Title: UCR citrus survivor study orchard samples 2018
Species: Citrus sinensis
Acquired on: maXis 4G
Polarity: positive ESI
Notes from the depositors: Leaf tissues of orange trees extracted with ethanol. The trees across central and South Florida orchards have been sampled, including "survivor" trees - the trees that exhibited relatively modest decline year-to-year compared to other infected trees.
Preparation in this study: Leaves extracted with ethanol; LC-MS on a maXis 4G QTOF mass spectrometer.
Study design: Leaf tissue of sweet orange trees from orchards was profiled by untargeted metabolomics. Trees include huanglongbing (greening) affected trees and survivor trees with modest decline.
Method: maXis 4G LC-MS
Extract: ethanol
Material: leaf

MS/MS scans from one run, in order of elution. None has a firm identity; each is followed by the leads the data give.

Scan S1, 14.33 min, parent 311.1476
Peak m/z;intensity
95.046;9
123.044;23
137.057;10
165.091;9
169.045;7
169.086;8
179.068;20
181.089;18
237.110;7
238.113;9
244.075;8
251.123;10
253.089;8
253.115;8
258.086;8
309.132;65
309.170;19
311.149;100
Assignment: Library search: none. No formula scored well. Precursor loses C6H10O4 to 165.091. Small ions: 169.086 C9H13O3+, 123.044 C7H7O2+.

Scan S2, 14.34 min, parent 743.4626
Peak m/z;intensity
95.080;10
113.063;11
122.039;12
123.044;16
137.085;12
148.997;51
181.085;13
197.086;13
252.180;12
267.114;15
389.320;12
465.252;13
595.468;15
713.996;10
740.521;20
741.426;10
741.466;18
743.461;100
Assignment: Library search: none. No formula scored well. Small ions: 123.044 C7H7O2+.

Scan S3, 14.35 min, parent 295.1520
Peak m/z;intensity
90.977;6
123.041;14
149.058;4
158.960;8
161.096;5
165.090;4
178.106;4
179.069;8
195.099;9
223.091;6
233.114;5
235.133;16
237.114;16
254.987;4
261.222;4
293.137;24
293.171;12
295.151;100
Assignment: Peaks explained: 235.133 C14H19O3+, 195.099 C9H16NaO3+, 123.041 C5H8NaO2+. Tentative composition C14H24NaO5+.

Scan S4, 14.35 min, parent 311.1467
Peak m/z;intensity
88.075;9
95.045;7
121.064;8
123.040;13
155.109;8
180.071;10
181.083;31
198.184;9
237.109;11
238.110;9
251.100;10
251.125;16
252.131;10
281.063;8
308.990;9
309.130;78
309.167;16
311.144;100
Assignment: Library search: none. No formula scored well. Precursor loses C2H4O2 to 251.125. Small ions: 121.064 C8H9O+.

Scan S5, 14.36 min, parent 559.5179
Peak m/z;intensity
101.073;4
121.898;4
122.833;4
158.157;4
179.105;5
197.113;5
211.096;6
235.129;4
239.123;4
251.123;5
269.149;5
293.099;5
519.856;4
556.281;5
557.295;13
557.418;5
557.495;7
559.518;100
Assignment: Tentative composition C34H68N2NaO2+. This ion alone may not settle the call.

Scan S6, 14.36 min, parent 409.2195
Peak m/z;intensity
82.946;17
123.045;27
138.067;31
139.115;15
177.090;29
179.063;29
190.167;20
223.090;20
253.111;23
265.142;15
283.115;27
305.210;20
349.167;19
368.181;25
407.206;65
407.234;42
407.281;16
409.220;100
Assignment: Tentative composition C20H34NaO7+. The call may need more than this one scan.

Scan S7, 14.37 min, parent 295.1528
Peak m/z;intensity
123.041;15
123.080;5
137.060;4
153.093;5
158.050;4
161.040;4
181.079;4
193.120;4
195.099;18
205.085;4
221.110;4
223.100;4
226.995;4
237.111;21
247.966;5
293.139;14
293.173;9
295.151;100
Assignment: Reads as inorganic or metal-containing ion. This scan alone may not settle the call.

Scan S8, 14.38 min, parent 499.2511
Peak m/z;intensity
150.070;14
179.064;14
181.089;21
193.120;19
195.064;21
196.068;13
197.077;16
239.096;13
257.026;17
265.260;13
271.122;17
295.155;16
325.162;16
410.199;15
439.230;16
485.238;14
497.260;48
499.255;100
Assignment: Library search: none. No formula scored well. Precursor loses C2H4O2 to 439.230.
